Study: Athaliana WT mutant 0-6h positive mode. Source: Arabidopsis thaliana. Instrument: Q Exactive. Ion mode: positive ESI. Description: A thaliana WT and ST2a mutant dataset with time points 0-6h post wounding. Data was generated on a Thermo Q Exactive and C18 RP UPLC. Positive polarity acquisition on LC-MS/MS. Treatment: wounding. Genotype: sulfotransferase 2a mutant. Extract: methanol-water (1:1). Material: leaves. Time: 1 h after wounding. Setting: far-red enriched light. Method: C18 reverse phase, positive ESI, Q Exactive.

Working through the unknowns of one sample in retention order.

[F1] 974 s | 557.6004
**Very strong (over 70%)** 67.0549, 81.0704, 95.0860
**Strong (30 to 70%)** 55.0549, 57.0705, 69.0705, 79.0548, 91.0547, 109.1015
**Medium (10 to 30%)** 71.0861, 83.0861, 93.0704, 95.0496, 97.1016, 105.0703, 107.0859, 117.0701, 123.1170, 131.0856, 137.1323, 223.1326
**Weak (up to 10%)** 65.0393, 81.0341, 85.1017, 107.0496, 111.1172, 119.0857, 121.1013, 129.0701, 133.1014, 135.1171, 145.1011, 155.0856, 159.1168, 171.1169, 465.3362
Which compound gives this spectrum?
Best ion formula, uncertain: C40H77+. Confidence 0.87.
Peak formulas, by exact mass: 137.1323 = C10H17+; 135.1171 = C10H15+; 123.1170 = C9H15+; 121.1013 = C9H13+; 111.1172 = C8H15+; 109.1015 = C8H13+; 107.0859 = C8H11+; 97.1016 = C7H13+; 95.0860 = C7H11+; 93.0704 = C7H9+; 85.1017 = C6H13+; 83.0861 = C6H11+; 81.0704 = C6H9+; 79.0548 = C6H7+; 71.0861 = C5H11+; 69.0705 = C5H9+; 67.0549 = C5H7+; 65.0393 = C5H5+; 57.0705 = C4H9+; 55.0549 = C4H7+

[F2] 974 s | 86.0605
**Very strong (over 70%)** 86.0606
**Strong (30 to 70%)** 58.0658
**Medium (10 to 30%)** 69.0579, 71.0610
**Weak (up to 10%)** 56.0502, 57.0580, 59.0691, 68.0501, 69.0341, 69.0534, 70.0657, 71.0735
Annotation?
C4H8NO+; most likely C4H7NO as [M+H]+. No structure assigned. Confidence 0.79.
Peak formulas, by exact mass: 86.0606 = C4H8NO+ (precursor); 69.0341 = C4H5O+ loss of NH3; 68.0501 = C4H6N+ loss of H2O; 58.0658 = C3H8N+ loss of CO; 56.0502 = C3H6N+ loss of CH2O

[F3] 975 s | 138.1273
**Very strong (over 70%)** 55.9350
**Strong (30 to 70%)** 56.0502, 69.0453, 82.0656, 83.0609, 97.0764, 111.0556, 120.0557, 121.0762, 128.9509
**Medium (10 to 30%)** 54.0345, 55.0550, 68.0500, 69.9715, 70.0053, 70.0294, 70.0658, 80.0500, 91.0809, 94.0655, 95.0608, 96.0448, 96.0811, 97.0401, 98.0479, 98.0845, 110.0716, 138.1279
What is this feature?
Best ion formula, uncertain: C9H16N+.

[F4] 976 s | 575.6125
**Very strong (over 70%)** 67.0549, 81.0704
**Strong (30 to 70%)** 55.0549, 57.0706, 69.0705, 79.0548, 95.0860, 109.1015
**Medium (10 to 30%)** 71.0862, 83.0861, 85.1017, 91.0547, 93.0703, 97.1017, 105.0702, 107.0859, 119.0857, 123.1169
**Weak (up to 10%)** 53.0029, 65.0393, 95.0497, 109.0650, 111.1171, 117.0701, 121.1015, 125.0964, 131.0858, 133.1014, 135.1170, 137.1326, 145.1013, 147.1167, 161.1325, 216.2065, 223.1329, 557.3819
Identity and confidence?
Best ion formula, uncertain: C40H79O+. Confidence 0.81.
Peak formulas, by exact mass: 137.1326 = C10H17+; 135.1170 = C10H15+; 123.1169 = C9H15+; 121.1015 = C9H13+; 111.1171 = C8H15+; 109.1015 = C8H13+; 107.0859 = C8H11+; 97.1017 = C7H13+; 95.0860 = C7H11+; 93.0703 = C7H9+; 85.1017 = C6H13+; 83.0861 = C6H11+; 81.0704 = C6H9+; 79.0548 = C6H7+; 71.0862 = C5H11+; 69.0705 = C5H9+; 67.0549 = C5H7+; 57.0706 = C4H9+; 55.0549 = C4H7+

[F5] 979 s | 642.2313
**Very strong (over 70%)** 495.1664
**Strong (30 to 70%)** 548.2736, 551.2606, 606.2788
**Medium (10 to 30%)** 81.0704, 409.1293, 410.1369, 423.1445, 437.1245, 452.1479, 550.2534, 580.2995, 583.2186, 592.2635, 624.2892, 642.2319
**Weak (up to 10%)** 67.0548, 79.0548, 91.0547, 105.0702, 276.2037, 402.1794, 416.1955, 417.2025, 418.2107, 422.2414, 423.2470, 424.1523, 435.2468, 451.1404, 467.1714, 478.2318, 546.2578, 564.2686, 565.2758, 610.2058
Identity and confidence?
Small ions: 105.0702 C8H9+, 91.0547 C7H7+, 81.0704 C6H9+, 79.0548 C6H7+, 67.0548 C5H7+.

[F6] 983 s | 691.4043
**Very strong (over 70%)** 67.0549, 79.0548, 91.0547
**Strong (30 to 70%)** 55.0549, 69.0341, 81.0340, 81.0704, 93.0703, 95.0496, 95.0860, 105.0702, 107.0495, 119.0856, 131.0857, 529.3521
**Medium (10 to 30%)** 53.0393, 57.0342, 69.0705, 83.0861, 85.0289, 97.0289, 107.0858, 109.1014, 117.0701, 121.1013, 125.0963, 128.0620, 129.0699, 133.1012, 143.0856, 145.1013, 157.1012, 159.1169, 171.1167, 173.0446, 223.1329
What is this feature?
Candidate ion formulas, none certain: C38H59O11+ 0.71. The first would be C38H58O11 as [M+H]+. Under C38H59O11+: main product ions: 529.3521 C32H49O6+, 223.1329 C13H19O3+, 173.0446 C7H9O5+, 171.1167 C13H15+, 159.1169 C12H15+, 157.1012 C12H13+, 145.1013 C11H13+, 143.0856 C11H11+, 133.1012 C10H13+, 131.0857 C10H11+, 129.0699 C10H9+, 125.0963 C8H13O+, 121.1013 C9H13+, 119.0856 C9H11+, 117.0701 C9H9+, 109.1014 C8H13+, 107.0858 C8H11+, 107.0495 C7H7O+, 105.0702 C8H9+, 97.0289 C5H5O2+, 95.0860 C7H11+, 95.0496 C6H7O+, 93.0703 C7H9+, 91.0547 C7H7+, 85.0289 C4H5O2+, 83.0861 C6H11+, 81.0704 C6H9+, 81.0340 C5H5O+, 79.0548 C6H7+, 69.0705 C5H9+, 69.0341 C4H5O+, 67.0549 C5H7+, 57.0342 C3H5O+, 55.0549 C4H7+, 53.0393 C4H5+.

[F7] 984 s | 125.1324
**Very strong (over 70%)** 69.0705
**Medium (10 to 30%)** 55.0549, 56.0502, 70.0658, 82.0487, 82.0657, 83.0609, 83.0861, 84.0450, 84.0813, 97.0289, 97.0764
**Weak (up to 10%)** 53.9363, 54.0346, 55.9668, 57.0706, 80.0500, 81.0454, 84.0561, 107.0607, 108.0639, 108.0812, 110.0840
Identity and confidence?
Precursor loses C3H6 to 83.0861, C4H8 to 69.0705. Small ions: 83.0861 C6H11+, 69.0705 C5H9+, 57.0706 C4H9+, 55.0549 C4H7+.

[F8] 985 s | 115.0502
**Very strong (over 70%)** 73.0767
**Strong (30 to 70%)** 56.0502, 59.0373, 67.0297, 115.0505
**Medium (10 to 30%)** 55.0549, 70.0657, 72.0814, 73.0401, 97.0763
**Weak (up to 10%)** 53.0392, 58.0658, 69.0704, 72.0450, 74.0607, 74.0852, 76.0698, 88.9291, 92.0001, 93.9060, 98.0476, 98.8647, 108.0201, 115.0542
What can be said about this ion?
Best ion formula, uncertain: C4H7N2O2+.

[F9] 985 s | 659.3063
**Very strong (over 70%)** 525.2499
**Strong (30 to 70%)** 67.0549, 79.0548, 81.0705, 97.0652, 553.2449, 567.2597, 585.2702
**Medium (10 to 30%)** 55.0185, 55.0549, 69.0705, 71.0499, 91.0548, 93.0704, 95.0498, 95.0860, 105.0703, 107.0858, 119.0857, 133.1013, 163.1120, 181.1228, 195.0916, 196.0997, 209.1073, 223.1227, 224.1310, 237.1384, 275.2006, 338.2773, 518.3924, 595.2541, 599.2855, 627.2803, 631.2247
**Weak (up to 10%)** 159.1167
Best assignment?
Candidate ion formulas, none certain: C35H47O12+ 0.56. The first would be C35H46O12 as [M+H]+. Under C35H47O12+: assigned ions: 627.2803 C34H43O11+, 599.2855 C33H43O10+, 595.2541 C33H39O10+, 585.2702 C32H41O10+, 567.2597 C32H39O9+, 553.2449 C31H37O9+, 525.2499 C30H37O8+, 275.2006 C18H27O2+, 181.1228 C11H17O2+, 163.1120 C11H15O+, 159.1167 C12H15+, 133.1013 C10H13+, 119.0857 C9H11+, 107.0858 C8H11+, 105.0703 C8H9+, 97.0652 C6H9O+, 95.0860 C7H11+, 95.0498 C6H7O+, 93.0704 C7H9+, 91.0548 C7H7+, 81.0705 C6H9+, 79.0548 C6H7+, 71.0499 C4H7O+, 69.0705 C5H9+, 67.0549 C5H7+, 55.0549 C4H7+, 55.0185 C3H3O+.

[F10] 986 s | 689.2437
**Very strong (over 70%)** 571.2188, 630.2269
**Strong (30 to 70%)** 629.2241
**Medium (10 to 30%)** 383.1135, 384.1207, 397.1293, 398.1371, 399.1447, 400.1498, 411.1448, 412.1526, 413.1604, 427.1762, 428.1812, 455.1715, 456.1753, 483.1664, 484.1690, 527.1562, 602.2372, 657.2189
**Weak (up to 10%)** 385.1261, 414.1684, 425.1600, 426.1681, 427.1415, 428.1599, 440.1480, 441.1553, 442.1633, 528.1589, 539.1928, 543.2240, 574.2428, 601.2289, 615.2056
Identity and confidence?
Precursor loses CH4O to 657.2189, C2H4O2 to 629.2241.

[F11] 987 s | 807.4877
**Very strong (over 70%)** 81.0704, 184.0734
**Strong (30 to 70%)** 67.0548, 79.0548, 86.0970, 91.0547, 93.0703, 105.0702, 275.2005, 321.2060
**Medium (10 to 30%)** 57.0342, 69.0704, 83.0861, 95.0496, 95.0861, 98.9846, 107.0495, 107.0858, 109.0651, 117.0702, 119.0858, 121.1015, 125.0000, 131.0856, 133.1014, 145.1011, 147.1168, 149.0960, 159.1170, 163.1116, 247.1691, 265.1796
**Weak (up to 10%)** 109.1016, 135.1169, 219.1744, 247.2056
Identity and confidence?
Small ions: 159.1170 C12H15+, 147.1168 C11H15+, 145.1011 C11H13+, 135.1169 C10H15+, 133.1014 C10H13+, 131.0856 C10H11+, 121.1015 C9H13+, 119.0858 C9H11+, 117.0702 C9H9+, 109.1016 C8H13+, 109.0651 C7H9O+, 107.0858 C8H11+, 107.0495 C7H7O+, 105.0702 C8H9+, 95.0861 C7H11+, 95.0496 C6H7O+, 93.0703 C7H9+, 91.0547 C7H7+, 86.0970 C5H12N+, 83.0861 C6H11+, 81.0704 C6H9+, 79.0548 C6H7+, 69.0704 C5H9+, 67.0548 C5H7+, 57.0342 C3H5O+.

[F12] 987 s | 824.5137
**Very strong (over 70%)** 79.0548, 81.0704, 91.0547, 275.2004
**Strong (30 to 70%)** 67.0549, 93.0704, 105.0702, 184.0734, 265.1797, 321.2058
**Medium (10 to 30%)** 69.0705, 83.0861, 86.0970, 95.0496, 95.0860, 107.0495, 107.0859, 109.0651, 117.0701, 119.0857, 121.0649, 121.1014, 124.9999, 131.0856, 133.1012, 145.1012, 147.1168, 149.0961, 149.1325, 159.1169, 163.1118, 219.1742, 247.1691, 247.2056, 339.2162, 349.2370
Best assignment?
Small ions: 159.1169 C12H15+, 149.1325 C11H17+, 147.1168 C11H15+, 145.1012 C11H13+, 133.1012 C10H13+, 131.0856 C10H11+, 121.1014 C9H13+, 119.0857 C9H11+, 117.0701 C9H9+, 109.0651 C7H9O+, 107.0859 C8H11+, 107.0495 C7H7O+, 105.0702 C8H9+, 95.0860 C7H11+, 95.0496 C6H7O+, 93.0704 C7H9+, 91.0547 C7H7+, 86.0970 C5H12N+, 83.0861 C6H11+, 81.0704 C6H9+, 79.0548 C6H7+, 69.0705 C5H9+, 67.0549 C5H7+.

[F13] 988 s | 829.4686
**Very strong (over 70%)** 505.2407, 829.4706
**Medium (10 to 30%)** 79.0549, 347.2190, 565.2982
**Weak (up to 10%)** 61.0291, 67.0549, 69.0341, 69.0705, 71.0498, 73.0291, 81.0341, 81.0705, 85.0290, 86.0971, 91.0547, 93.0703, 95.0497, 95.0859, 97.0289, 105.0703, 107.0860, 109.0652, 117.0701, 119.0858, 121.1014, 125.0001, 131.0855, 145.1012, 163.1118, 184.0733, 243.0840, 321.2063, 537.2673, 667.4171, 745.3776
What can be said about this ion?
C44H70NaO13+; most likely C44H70O13 as [M+Na]+. No structure assigned. Confidence 0.76.
Peak formulas, by exact mass: 829.4706 = C44H70NaO13+ (precursor); 745.3776 = C38H58NaO13+ loss of C6H12; 565.2982 = C28H46NaO10+; 505.2407 = C25H38NaO9+; 347.2190 = C19H32NaO4+; 131.0855 = C10H11+; 105.0703 = C8H9+; 97.0289 = C5H5O2+; 95.0859 = C7H11+; 95.0497 = C6H7O+; 93.0703 = C7H9+; 91.0547 = C7H7+; 85.0290 = C4H5O2+; 81.0705 = C6H9+; 79.0549 = C6H7+; 69.0341 = C4H5O+; 67.0549 = C5H7+; 61.0291 = C2H5O2+

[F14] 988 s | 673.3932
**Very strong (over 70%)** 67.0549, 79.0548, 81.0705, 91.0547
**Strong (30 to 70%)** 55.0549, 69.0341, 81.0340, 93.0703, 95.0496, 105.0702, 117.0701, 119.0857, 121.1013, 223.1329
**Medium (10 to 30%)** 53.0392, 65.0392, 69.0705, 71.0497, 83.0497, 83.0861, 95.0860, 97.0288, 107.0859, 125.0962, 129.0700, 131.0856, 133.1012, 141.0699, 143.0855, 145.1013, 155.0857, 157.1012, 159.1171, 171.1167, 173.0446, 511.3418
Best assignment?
Precursor loses C6H10O5 to 511.3418. Candidate ion formulas, none certain: C38H57O10+ 0.67. The first would be C38H56O10 as [M+H]+. Under C38H57O10+: fragment formulas: 511.3418 C32H47O5+, 223.1329 C13H19O3+, 173.0446 C7H9O5+, 171.1167 C13H15+, 159.1171 C12H15+, 157.1012 C12H13+, 155.0857 C12H11+, 145.1013 C11H13+, 143.0855 C11H11+, 141.0699 C11H9+, 133.1012 C10H13+, 131.0856 C10H11+, 129.0700 C10H9+, 125.0962 C8H13O+, 121.1013 C9H13+, 119.0857 C9H11+, 117.0701 C9H9+, 107.0859 C8H11+, 105.0702 C8H9+, 97.0288 C5H5O2+, 95.0860 C7H11+, 95.0496 C6H7O+, 93.0703 C7H9+, 91.0547 C7H7+, 83.0861 C6H11+, 83.0497 C5H7O+, 81.0705 C6H9+, 81.0340 C5H5O+, 79.0548 C6H7+, 71.0497 C4H7O+, 69.0705 C5H9+, 69.0341 C4H5O+, 67.0549 C5H7+, 65.0392 C5H5+, 55.0549 C4H7+, 53.0392 C4H5+.

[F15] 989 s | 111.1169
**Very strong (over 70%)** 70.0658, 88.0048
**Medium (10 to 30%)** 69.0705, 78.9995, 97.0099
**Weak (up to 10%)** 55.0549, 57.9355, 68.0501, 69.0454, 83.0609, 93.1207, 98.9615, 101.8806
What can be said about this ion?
Precursor loses C3H6 to 69.0705. Small ions: 69.0705 C5H9+, 55.0549 C4H7+.

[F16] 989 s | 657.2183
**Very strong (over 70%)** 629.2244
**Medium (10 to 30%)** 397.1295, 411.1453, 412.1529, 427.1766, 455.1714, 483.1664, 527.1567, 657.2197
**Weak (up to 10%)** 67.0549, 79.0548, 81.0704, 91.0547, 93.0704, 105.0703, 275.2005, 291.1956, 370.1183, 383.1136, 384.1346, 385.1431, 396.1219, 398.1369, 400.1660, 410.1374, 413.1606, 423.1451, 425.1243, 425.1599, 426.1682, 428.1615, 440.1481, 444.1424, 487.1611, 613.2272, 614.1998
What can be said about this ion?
Small ions: 91.0547 C7H7+. Candidate ion formulas, none certain: C33H37O14+ 0.35.
